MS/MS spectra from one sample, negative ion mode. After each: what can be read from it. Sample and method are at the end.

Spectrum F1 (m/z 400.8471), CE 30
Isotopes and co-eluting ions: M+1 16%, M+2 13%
strong (>30%): 340.827 [C8H3Cl6O2- (loss of C2H4O2)]
medium (5-30%): 260.861 [C7H2Cl5-]
Interpretation: Ion formula probably C10H7Cl6O4-. Retention 8.0 min.
Candidates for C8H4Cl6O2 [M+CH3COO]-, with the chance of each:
- O=C(O)C1CC2(Cl)C(Cl)=C(Cl)C1(Cl)C2(Cl)Cl (0.46)
- not listed (0.54)

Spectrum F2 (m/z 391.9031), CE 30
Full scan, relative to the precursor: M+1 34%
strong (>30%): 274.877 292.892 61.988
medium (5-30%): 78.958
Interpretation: Reads as inorganic or metal-containing ion. Retention 9.7 min.

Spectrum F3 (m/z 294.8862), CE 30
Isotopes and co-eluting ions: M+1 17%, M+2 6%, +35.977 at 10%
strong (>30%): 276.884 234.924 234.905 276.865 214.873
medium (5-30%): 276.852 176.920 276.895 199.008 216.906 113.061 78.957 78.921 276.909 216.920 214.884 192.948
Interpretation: Reads as inorganic or metal-containing ion. This scan alone may not settle the call. Retention 9.7 min.

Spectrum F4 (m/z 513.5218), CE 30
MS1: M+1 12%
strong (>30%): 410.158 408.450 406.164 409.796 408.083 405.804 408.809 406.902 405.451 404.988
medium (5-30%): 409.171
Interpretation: Ion formula probably C33H69O3-. This scan alone may not settle the call. Much of the strong signal is not assigned to this ion. Retention 7.9 min.

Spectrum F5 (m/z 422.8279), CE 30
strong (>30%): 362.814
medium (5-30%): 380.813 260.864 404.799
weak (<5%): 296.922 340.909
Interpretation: Reads as inorganic or metal-containing ion. Retention 8.0 min.

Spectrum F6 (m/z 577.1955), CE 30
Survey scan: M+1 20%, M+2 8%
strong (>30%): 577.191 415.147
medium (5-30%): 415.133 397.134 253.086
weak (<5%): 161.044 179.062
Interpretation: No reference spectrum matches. Formula candidates: C22H33N4O14- (score 0.09, explains 100%). Mass differences fit C6H10O5 to 415.147, C6H12O6 to 397.134. Retention 8.0 min.

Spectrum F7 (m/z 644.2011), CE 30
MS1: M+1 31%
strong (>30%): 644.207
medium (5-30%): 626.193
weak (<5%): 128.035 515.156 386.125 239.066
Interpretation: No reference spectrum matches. Formula candidates: C31H34NO14- (score 0.47, explains 100%); C37H30N3O8- (score 0.18, explains 100%). Mass differences fit H2O to 626.193. Retention 8.1 min.

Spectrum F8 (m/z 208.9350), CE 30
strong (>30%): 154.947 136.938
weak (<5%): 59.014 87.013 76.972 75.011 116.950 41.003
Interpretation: Reads as inorganic or metal-containing ion. Retention 9.7 min.

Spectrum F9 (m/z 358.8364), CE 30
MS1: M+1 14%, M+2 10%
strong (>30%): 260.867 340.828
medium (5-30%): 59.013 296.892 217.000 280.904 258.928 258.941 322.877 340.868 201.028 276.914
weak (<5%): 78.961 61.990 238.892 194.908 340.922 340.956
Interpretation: Reads as inorganic or metal-containing ion. Retention 8.5 min.

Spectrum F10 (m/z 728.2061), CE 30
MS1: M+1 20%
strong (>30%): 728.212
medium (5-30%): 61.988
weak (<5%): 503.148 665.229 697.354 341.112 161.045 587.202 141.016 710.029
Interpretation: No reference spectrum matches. Formula candidates: C47H32F2NO3S- (score 0.08, explains 85%). Retention 8.1 min.

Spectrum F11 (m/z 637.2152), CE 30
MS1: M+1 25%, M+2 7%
strong (>30%): 577.199 [C21H37O18- (loss of C2H4O2)]
medium (5-30%): 415.157 415.140
Interpretation: Ion formula probably C23H41O20-. Another ion of the same compound would help confirm this. Retention 8.0 min.

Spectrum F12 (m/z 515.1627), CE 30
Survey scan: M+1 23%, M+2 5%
strong (>30%): 515.164 [precursor] 128.035 [C5H6NO3-] 239.067 [C10H11N2O5-]
medium (5-30%): 497.153 [C20H25N4O11- (loss of H2O)]
weak (<5%): 368.109 [C15H18N3O8-] 386.119 [C15H20N3O9-] 479.141 [C20H23N4O10- (loss of 2 H2O)] 257.079 [C10H13N2O6-] 350.099 [C15H16N3O7-] 306.109 435.154
Interpretation: Likely formula C20H28N4O12 ([M-H]-, ion C20H27N4O12-). Retention 7.9 min.
Candidates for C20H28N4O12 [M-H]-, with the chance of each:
- O=C(O)CCC(NC(=O)C(CCC(=O)O)NC(=O)C(CCC(=O)O)NC(=O)C1CCC(=O)N1)C(=O)O (in silico) (0.13)
- O=C(O)CCC1NC(=O)C(CCC(=O)O)NC(=O)C(CCC(=O)O)NC(=O)C(CCC(=O)O)NC1=O (in silico) (0.07)
- not listed (0.80)

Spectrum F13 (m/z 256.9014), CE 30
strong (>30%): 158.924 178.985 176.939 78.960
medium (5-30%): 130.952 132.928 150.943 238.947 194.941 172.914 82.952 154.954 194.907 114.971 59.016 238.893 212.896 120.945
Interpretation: Reads as inorganic or metal-containing ion. Retention 8.4 min.

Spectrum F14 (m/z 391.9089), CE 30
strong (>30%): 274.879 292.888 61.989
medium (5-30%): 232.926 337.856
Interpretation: Reads as inorganic or metal-containing ion. Retention 9.7 min.

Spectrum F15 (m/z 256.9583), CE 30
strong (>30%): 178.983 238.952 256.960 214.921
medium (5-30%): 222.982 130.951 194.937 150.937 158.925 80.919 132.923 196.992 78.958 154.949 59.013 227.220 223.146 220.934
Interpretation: Reads as inorganic or metal-containing ion. Retention 9.7 min.

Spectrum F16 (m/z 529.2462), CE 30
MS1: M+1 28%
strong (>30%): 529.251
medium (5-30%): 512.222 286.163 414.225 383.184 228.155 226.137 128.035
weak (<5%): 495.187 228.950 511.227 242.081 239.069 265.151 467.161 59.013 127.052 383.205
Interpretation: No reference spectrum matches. Formula candidates: C27H37N4O5S- (score 0.17, explains 79%). Mass differences fit NH3 to 512.222. Low-mass fragments fit 128.035 C5H6NO3-, 59.013 C2H3O2-. Retention 7.9 min.

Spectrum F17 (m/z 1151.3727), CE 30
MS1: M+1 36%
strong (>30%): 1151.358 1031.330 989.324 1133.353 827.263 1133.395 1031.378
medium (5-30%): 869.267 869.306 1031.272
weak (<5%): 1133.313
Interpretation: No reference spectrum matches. Formula: undetermined. Mass differences fit C6H10O5 to 989.324, C12H20O10 to 827.263. Retention 8.4 min.

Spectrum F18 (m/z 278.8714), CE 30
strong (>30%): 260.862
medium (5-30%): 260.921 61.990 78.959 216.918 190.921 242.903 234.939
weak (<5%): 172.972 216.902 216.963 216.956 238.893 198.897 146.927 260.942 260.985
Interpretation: Reads as inorganic or metal-containing ion. Retention 8.4 min.

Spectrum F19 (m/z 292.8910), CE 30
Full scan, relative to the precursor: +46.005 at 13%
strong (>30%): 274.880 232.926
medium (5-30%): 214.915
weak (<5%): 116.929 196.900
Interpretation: Reads as inorganic or metal-containing ion. Retention 9.7 min.

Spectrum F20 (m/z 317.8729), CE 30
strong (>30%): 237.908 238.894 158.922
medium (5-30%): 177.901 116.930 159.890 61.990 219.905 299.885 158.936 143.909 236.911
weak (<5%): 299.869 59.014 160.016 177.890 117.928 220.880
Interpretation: Reads as inorganic or metal-containing ion. Retention 8.2 min.

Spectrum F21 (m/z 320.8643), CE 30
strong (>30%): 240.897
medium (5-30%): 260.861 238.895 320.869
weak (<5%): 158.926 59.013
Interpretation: Reads as inorganic or metal-containing ion. Retention 8.0 min.

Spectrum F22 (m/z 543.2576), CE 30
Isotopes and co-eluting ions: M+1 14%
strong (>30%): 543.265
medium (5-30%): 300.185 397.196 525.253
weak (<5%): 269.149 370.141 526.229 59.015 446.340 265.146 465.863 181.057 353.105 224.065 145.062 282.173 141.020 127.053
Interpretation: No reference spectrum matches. Formula: undetermined. Mass differences fit NH3 to 526.229. Low-mass fragments fit 59.015 C2H3O2-. Retention 8.0 min.

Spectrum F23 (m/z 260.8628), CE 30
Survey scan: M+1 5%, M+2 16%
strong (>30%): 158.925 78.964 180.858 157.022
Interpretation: Reads as inorganic or metal-containing ion. This scan alone may not settle the call. Retention 8.0 min.

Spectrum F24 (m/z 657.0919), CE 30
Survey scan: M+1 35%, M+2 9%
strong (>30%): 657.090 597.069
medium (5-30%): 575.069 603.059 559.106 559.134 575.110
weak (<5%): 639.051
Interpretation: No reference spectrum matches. Formula: undetermined. Mass differences fit 3 H2O to 603.059, C2H4O2 to 597.069. Retention 7.9 min.

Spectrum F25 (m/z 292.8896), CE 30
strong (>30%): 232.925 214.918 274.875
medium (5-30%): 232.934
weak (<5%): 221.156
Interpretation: Reads as inorganic or metal-containing ion. Retention 8.0 min.

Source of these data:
Instrument: ABI Sciex 6600 TripleTOF
Run type: pooled QC
Method: HILIC, negative mode
This injection: material: Holobiont; chromatography: HILIC; ACQUITY UPLC BEH Amide (100 x 2.1mm,1.7um); sample source: holobiont
Data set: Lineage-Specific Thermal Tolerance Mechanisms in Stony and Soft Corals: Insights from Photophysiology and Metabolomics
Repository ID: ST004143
